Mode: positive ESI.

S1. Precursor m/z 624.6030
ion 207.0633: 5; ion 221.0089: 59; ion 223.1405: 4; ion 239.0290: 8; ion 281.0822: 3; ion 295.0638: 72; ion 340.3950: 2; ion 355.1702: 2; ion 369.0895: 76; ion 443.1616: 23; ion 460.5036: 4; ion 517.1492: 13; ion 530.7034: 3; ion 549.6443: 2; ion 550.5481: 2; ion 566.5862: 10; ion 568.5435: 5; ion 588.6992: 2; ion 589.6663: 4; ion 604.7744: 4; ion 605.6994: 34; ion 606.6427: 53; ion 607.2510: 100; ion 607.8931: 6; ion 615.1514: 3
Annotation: Likely siloxane background ion. This scan alone may not settle the call. tR 3706 s.

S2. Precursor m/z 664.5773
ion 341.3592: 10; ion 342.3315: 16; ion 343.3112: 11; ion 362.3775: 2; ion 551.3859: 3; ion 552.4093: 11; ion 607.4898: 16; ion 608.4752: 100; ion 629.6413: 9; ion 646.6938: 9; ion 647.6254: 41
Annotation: Best ion formula, uncertain: C41H76NO5+. What was isolated is the M+2 isotope of that ion. tR 3710 s.

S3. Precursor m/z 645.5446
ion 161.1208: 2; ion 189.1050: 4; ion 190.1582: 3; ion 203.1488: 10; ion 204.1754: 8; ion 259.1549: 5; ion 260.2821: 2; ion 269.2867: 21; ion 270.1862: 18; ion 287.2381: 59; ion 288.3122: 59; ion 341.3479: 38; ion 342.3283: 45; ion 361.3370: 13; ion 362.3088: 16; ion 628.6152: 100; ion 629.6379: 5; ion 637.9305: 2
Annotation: Best ion formula, uncertain: C41H73O5+. Some main peaks are unassigned, so the spectrum may be mixed. tR 3712 s.

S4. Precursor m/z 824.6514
ion 183.9915: 100 = C7H5O4P+•; ion 641.5997: 4; ion 682.8115: 2; ion 683.6847: 19; ion 764.6757: 13; ion 765.6362: 42 = C46H88NO5P+•; ion 780.6930: 3; ion 781.6211: 7
Annotation: Best ion formula, uncertain: C48H91NO7P+. This scan alone may not settle the call. tR 3714 s.

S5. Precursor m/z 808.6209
ion 91.0540: 4 = C7H7+; ion 93.0695: 4 = C7H9+; ion 95.0852: 10 = C7H11+; ion 97.1009: 7 = C7H13+; ion 105.0697: 5 = C8H9+; ion 107.0853: 4 = C8H11+; ion 109.1011: 6 = C8H13+; ion 111.1168: 4 = C8H15+; ion 119.0856: 5 = C9H11+; ion 121.1012: 6 = C9H13+; ion 131.0854: 5 = C10H11+; ion 133.1010: 6 = C10H13+; ion 135.1168: 5 = C10H15+; ion 146.9817: 25; ion 184.0733: 100 = C5H15NO4P+; ion 262.2531: 13 = C18H32N+; ion 264.2685: 8 = C18H34N+; ion 356.2945: 15 = C24H38NO+; ion 362.2770: 4; ion 387.2888: 10 = C25H39O3+; ion 388.2923: 17; ion 389.2957: 9; ion 391.3201: 6 = C25H43O3+; ion 419.3523: 23 = C27H47O3+; ion 603.5266: 8; ion 625.5127: 18; ion 667.6027: 59 = C45H79O3+; ion 749.5298: 6
Annotation: Best ion formula, uncertain: C47H87NO7P+. Class: Glycerophospholipids. tR 3717 s.

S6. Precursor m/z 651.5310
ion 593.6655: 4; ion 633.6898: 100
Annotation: Composition C41H72NaO4+; not identified further. Another ion of the same compound would help confirm this. tR 3719 s.

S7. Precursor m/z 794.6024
ion 146.9818: 39 = C2H5NaO4P+; ion 184.0734: 82; ion 185.0770: 3; ion 186.0776: 2; ion 307.2993: 10 = C21H39O+; ion 361.2730: 2; ion 389.3052: 9 = C25H41O3+; ion 589.5551: 16; ion 611.5378: 14; ion 653.5483: 3; ion 735.5292: 100 = C41H77NaO7P+; ion 794.6035: 30 = C44H86NNaO7P+ precursor
Annotation: A weak lead: PC O-36:2, C44H86NO7P, [M+Na]+. tR 3727 s.

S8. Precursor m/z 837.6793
ion 146.9819: 72 = C2H5NaO4P+; ion 184.0735: 11; ion 614.6217: 3; ion 632.6346: 25 = C42H82NO2+; ion 653.5981: 3; ion 654.6155: 100; ion 778.6083: 10 = C44H86NNaO6P+
Annotation: Probably SM 42:1;O2, C47H95N2O6P, as [M+Na]+. tR 3731 s.

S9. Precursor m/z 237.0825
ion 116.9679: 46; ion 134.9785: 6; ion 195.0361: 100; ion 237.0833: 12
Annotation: Reads as calcium adduct ion (CaC8H21O3S+). tR 3742 s.

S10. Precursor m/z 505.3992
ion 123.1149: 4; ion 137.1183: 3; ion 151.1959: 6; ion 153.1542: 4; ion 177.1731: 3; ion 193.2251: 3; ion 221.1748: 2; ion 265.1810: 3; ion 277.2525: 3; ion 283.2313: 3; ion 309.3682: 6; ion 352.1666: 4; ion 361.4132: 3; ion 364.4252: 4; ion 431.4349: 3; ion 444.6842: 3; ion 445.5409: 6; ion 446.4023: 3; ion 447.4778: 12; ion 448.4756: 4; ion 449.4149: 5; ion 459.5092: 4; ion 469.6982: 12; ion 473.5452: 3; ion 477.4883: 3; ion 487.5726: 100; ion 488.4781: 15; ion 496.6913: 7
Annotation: Best ion formula, uncertain: C30H53N2O4+. This scan alone may not settle the call. tR 3744 s.

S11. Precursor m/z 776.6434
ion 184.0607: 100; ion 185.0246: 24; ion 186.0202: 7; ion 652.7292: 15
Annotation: A weak lead: PE O-39:1, C44H88NO7P, [M+H]+. What was isolated is the M+2 isotope of that ion. tR 3747 s.

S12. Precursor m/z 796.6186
ion 146.9818: 67 = C2H5NaO4P+; ion 164.0084: 3; ion 184.0734: 64; ion 264.2685: 2; ion 591.5710: 52; ion 613.5538: 28; ion 633.5827: 3; ion 655.5630: 4; ion 736.5357: 2; ion 737.5457: 100 = C41H79NaO7P+; ion 796.6193: 9 = C44H88NNaO7P+ precursor
Annotation: Best ion formula, uncertain: C44H88NNaO7P+. Class: Glycerophospholipids. tR 3747 s.

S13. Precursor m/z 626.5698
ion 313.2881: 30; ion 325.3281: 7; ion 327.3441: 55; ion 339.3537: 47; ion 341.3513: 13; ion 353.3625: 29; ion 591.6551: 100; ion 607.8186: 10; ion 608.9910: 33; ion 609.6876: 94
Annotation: Best ion formula, uncertain: C38H76NO5+. This scan alone may not settle the call. tR 3751 s.

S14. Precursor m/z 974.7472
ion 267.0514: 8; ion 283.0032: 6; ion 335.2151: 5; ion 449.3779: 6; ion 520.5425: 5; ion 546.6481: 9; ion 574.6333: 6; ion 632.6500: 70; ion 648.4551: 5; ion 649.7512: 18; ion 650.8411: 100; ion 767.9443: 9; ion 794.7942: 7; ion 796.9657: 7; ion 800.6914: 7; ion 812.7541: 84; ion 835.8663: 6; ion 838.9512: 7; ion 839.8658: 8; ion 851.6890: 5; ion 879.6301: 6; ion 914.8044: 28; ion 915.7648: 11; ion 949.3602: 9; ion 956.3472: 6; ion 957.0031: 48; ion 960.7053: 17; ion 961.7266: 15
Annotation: Best ion formula, uncertain: C54H104NO13+. This scan alone may not settle the call. tR 3752 s.

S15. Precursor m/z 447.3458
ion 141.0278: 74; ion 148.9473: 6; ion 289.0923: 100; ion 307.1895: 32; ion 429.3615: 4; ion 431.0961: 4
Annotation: Ion C28H47O4+, likely [M+H]+ of C28H46O4; structure open. Some main peaks are unassigned, so the spectrum may be mixed. tR 3755 s.

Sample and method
Organism or sample type: Homo sapiens
MS platform: LTQ Orbitrap Velos
Treatment: MERS-CoV delta4b mutant infection
Time: 0 hours
Material: Calu-3 2B4 cells
Method: lipidomics, positive mode
Study: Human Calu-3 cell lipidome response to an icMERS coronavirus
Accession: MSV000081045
